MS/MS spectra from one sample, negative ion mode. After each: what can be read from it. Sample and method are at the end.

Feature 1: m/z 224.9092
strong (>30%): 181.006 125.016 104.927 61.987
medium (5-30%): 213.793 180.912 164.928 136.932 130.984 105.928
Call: Likely inorganic or metal-containing ion. RT 192 s. CE 30.

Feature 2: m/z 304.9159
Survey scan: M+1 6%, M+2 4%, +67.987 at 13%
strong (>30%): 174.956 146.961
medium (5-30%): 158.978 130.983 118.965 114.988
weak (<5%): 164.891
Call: Likely inorganic or metal-containing ion. RT 192 s. CE 30.

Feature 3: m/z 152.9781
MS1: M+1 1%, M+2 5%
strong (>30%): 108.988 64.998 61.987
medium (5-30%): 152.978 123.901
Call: Likely inorganic or metal-containing ion. RT 192 s. CE 30.

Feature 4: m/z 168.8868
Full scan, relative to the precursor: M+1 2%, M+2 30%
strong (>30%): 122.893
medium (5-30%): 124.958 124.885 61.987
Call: Likely inorganic or metal-containing ion. RT 193 s. CE 30.

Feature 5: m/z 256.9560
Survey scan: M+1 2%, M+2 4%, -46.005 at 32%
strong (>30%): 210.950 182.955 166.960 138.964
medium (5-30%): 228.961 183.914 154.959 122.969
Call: Likely inorganic or metal-containing ion. RT 193 s. CE 30.

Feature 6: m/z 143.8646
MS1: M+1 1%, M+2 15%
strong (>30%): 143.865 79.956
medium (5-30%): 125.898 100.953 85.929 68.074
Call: Likely inorganic or metal-containing ion. RT 193 s. CE 30.

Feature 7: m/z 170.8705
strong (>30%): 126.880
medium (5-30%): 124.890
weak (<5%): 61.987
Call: Likely inorganic or metal-containing ion. The spectrum may be mixed. RT 193 s. CE 30.

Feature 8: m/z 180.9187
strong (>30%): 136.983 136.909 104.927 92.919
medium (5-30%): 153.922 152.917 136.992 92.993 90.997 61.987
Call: Likely inorganic or metal-containing ion. The spectrum may be mixed. RT 194 s. CE 30.

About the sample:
Sample origin: Homo sapiens
MS platform: Thermo Q Exactive Orbitrap
Material: cultured cells
Strain: T24 bladder cancer cell line
Method: negative mode, reversed phase
Time: 24 h
This injection: chromatography: Reversed phase; Acquity UPLC HSS T3 (150 x 2.1mm,1.8um); sample source: T24 cells
Title: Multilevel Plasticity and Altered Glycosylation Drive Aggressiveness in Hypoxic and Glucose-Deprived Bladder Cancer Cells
